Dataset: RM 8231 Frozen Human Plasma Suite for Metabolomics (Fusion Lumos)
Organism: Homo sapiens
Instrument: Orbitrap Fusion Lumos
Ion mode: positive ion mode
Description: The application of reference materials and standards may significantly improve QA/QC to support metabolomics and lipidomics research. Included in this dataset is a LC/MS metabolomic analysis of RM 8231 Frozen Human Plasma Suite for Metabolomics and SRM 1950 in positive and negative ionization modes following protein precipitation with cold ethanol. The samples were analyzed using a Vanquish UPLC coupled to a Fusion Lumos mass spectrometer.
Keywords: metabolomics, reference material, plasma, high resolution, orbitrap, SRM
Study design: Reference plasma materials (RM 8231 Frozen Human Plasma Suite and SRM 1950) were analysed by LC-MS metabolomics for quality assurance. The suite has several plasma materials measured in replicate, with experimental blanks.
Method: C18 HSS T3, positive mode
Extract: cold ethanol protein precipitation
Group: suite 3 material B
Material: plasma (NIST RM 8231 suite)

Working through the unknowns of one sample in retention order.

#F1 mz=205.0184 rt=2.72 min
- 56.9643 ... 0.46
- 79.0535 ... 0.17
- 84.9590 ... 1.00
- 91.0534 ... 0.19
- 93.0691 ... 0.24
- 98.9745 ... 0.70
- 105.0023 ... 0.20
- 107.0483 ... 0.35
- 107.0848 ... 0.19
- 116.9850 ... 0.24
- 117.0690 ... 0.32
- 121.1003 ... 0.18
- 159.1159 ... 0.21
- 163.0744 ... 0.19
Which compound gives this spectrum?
Reads as calcium adduct ion (CaC4H11N3O2S+).

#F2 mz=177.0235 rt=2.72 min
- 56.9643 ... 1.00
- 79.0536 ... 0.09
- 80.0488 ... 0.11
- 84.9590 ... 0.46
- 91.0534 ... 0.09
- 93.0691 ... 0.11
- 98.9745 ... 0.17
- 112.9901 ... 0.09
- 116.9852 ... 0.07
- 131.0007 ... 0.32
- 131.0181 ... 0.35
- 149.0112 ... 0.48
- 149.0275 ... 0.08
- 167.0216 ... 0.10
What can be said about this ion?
Mass differences fit CH2O2 to 131.0181. No formula scored well. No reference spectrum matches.

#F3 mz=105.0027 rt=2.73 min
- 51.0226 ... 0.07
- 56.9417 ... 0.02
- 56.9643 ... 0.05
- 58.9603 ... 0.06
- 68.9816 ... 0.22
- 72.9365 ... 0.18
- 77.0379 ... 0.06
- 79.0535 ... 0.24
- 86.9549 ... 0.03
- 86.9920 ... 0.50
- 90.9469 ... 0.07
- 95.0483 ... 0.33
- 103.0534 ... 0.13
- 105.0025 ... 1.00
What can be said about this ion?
Mass differences fit H2O to 86.9920, 2 H2O to 68.9816, C2H6O to 58.9603. No formula scored well. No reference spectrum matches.

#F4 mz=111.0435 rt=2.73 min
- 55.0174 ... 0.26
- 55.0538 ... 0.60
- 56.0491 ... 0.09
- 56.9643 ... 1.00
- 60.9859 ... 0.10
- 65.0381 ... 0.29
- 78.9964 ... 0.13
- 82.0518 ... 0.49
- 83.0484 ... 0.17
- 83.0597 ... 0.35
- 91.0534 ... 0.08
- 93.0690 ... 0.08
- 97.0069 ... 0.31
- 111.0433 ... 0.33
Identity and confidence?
Ion C6H7O2+, likely [M+H]+ of C6H6O2; structure open.

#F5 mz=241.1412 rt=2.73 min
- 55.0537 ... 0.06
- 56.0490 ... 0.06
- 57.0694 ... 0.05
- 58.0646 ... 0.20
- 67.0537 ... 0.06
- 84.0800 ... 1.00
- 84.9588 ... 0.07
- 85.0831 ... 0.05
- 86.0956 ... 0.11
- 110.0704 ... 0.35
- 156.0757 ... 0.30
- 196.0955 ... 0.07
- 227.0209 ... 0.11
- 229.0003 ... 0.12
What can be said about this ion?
Low-mass fragments fit 156.0757 C6H10N3O2+, 110.0704 C5H8N3+, 86.0956 C5H12N+, 84.0800 C5H10N+, 67.0537 C5H7+, 58.0646 C3H8N+, 56.0490 C3H6N+, 55.0537 C4H7+. Possible markers: 110.0704 (histidine immonium), 84.0800 (lysine or pipecolate immonium). No formula scored well. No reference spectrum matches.

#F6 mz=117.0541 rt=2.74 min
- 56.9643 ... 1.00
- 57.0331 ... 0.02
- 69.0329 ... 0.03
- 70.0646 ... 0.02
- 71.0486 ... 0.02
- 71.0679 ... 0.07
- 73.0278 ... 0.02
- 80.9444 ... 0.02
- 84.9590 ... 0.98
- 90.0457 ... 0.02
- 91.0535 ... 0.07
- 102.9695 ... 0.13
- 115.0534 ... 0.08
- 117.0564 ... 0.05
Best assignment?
Best ion formula, uncertain: C5H9O3+. This spectrum alone may not be enough to confirm it. Some main peaks are unassigned, so the spectrum may be mixed.

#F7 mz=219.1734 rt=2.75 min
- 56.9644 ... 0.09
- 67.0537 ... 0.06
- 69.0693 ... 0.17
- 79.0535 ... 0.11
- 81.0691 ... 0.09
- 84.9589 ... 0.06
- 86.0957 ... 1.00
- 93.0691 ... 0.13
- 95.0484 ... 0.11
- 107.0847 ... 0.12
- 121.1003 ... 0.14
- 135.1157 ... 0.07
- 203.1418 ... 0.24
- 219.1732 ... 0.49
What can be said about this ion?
Low-mass fragments fit 135.1157 C10H15+, 121.1003 C9H13+, 107.0847 C8H11+, 95.0484 C6H7O+, 93.0691 C7H9+, 81.0691 C6H9+, 79.0535 C6H7+, 69.0693 C5H9+, 67.0537 C5H7+. No formula scored well. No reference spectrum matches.

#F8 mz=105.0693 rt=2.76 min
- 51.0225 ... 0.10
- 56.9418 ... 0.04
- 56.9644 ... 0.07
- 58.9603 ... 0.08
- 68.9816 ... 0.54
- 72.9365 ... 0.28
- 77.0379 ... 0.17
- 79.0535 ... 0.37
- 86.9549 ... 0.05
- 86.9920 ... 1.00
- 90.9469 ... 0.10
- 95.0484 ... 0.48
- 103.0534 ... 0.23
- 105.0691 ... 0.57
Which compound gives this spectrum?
Best ion formula, uncertain: C8H9+.
